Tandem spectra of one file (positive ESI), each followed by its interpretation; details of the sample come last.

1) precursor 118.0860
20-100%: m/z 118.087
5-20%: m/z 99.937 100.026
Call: Tentative composition C5H12NO2+. This scan alone may not settle the call. tR 5.0 min.

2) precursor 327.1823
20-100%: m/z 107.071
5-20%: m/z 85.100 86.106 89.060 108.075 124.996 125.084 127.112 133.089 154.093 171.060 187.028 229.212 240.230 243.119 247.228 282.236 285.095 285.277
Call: Fragments with one fitting formula: 89.060 C4H9O2+, 85.100 C6H13+. tR 5.1 min.

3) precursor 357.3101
20-100%: m/z 254.247 [C16H32NO+ loss of C4H9NO2] 255.248
5-20%: m/z 254.210 [C15H28NO2+ loss of C5H13NO] 256.256
0-5%: m/z 172.115 240.228 249.999 252.204 254.112 254.315 254.900 255.022 255.139 255.286 256.774 257.297 266.066 297.249 341.276 341.779 355.296
Call: Tentative composition C20H41N2O3+. This scan alone may not settle the call. (p = 0.79). tR 5.1 min.
Possible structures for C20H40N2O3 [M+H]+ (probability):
carboxymethyl-dimethyl-[3-(tridecanoylamino)propyl]azanium, CCCCCCCCCCCCC(=O)NCCC[N+](C)(C)CC(=O)[O-] (36%)
not listed (64%)

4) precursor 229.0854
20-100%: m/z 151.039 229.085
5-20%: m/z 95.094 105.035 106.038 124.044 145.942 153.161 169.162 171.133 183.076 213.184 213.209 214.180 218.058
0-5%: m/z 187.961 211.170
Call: [M+H]+ of C14H12O3; a weak lead is oxybenzone, COc1ccc(C(=O)c2ccccc2)c(O)c1 or something close to it. tR 5.1 min.

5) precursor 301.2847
20-100%: m/z 240.232 [C15H30NO+ loss of C2H7NO] 241.234 301.284 [C17H37N2O2+ precursor]
0-5%: m/z 82.006 83.068 95.090 101.110 109.098 145.982 165.162 183.174 210.963 212.252 215.138 216.002 221.012 228.751 239.953 242.234 242.751 299.096 299.312
Call: [M+H]+ of C17H36N2O2; a weak lead is lauramidopropyl dimethylamine oxide, CCCCCCCCCCCC(=O)NCCC[N+](C)(C)[O-] or something close to it. This scan alone may not settle the call. (p = 0.55). tR 5.2 min.
Possible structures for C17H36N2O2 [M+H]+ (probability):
lauramidopropyl dimethylamine oxide, CCCCCCCCCCCC(=O)NCCC[N+](C)(C)[O-] (55%)
not listed (45%)

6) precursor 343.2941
20-100%: m/z 240.233 [C15H30NO+ loss of C4H9NO2] 241.234 343.295 [C19H39N2O3+ precursor]
5-20%: m/z 149.097 [C10H13O+ loss of C9H26N2O2] 163.071 164.078 239.790 239.814 239.900 240.190 240.279 242.237 330.192 341.122
0-5%: m/z 105.035 109.102 [C8H13+] 163.097 183.173 [C12H23O+ loss of C7H16N2O2] 190.946 238.207 240.155 327.190
Call: Composition C19H39N2O3+; not identified further. This scan alone may not settle the call. (p = 0.95). tR 5.4 min.

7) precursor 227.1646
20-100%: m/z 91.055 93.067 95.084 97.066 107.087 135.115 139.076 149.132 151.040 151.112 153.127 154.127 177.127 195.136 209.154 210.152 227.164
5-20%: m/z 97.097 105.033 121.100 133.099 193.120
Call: Composition C13H23O3+; not identified further. tR 5.4 min.

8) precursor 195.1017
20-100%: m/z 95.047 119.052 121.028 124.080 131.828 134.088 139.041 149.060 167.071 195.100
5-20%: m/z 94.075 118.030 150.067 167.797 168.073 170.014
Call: Ion C11H15O3+, likely [M+H]+ of C11H14O3; structure open. tR 5.4 min.

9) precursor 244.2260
20-100%: m/z 89.059 226.215 [C14H28NO+ loss of H2O] 227.200 [C14H27O2+ loss of NH3] 244.226 [C14H30NO2+ precursor]
5-20%: m/z 82.054 95.084 [C7H11+ loss of C7H19NO2] 170.053 183.087 183.176 [C12H23O+ loss of C2H7NO] 184.175 209.153 226.179 227.244 228.198
Call: Ion C14H30NO2+, likely [M+H]+ of C14H29NO2; structure open. (p = 0.73). tR 5.4 min.
Possible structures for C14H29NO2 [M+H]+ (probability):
N-lauroylethanolamine, CCCCCCCCCCCC(=O)NCCO (43%)
not listed (57%)

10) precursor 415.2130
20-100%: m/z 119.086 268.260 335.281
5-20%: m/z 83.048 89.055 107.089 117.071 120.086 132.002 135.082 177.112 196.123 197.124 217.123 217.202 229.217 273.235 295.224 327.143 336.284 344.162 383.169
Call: Tentative composition C24H31O6+. tR 5.4 min.

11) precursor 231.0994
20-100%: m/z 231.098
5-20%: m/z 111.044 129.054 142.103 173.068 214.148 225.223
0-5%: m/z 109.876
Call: Composition C12H16NaO3+; not identified further. Another ion of the same compound would help confirm this. tR 5.4 min.

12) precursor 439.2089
20-100%: m/z 231.099 [C12H16NaO3+] 338.305
5-20%: m/z 127.115 150.099 219.161 [C11H23O4+] 223.104 230.822 231.145 232.102 233.736 249.111 320.301 336.288 341.122 357.269
0-5%: m/z 101.061 184.178 233.779 246.979 339.304 346.175 358.394
Call: Ion C24H32NaO6+, likely [2M+Na]+ of C12H16O3; structure open. Class: Phenol ethers. Another ion of the same compound would help confirm this. (p = 0.89). tR 5.4 min.

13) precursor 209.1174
20-100%: m/z 115.076 [C6H11O2+ loss of C6H6O] 116.078 149.059 [C9H9O2+ loss of C3H8O] 209.121
5-20%: m/z 116.876 116.899 117.079 121.061 125.985 141.112
0-5%: m/z 116.990
Call: [M+H]+ of C12H16O3; best candidate, uncertain: 2-Phenoxyethyl isobutyrate, CC(C)C(=O)OCCOc1ccccc1. Class: Phenol ethers. (p = 0.52). tR 5.5 min.
Possible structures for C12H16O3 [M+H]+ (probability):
2-Phenoxyethyl isobutyrate, CC(C)C(=O)OCCOc1ccccc1 (52%)
2-phenoxyethyl butanoate, CCCC(=O)OCCOc1ccccc1 (5%)
not listed (43%)

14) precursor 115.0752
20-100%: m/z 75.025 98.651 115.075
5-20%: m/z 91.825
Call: Composition C6H11O2+; not identified further. Possibly formed in the source. tR 5.5 min.

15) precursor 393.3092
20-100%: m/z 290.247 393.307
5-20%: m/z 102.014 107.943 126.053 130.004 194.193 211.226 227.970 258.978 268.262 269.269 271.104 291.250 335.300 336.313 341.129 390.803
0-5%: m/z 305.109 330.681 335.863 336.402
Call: Tentative composition C21H42N2NaO3+. Another ion of the same compound would help confirm this. tR 5.5 min.

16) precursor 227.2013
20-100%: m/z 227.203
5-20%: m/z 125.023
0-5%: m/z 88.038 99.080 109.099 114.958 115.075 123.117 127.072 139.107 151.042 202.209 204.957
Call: Tentative composition C14H27O2+. This scan alone may not settle the call. tR 5.5 min.

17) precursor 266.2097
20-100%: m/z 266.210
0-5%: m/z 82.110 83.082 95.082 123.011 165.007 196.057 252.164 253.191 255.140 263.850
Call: Tentative composition C14H29NNaO2+. Another ion of the same compound would help confirm this. tR 5.5 min.

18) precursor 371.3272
20-100%: m/z 268.264 [C17H34NO+ loss of C4H9NO2]
5-20%: m/z 269.267 371.325 [C21H43N2O3+ precursor]
Call: Tentative composition C21H43N2O3+. (p = 0.77). tR 5.5 min.

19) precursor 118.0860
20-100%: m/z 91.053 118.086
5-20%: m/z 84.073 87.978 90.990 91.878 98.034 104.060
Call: Tentative composition C5H12NO2+. tR 5.6 min.

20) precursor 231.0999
20-100%: m/z 109.101 [C8H13+ loss of C4H3NaO3] 152.044 187.566 231.099 [C12H16NaO3+ precursor]
0-5%: m/z 167.754
Call: Ion C12H16NaO3+, likely [M+Na]+ of C12H16O3; structure open. Another ion of the same compound would help confirm this. (p = 0.83). tR 5.6 min.

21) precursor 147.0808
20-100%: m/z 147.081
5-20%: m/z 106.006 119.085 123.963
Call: Tentative composition C10H11O+. Another ion of the same compound would help confirm this. tR 5.6 min.

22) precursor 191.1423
20-100%: m/z 135.081 [C9H11O+ loss of C4H8] 136.084
5-20%: m/z 117.069 [C9H9+ loss of C4H10O] 137.033 168.948 173.932 179.104 188.990 191.139
0-5%: m/z 180.111 189.075
Call: Tentative composition C13H19O+. This scan alone may not settle the call. (p = 0.70). tR 5.6 min.

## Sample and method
Species named by the depositors: Homo sapiens
MS platform: maXis
Method: UPLC-Q-TOF maXis positive mode
Material: personal beauty product
Study: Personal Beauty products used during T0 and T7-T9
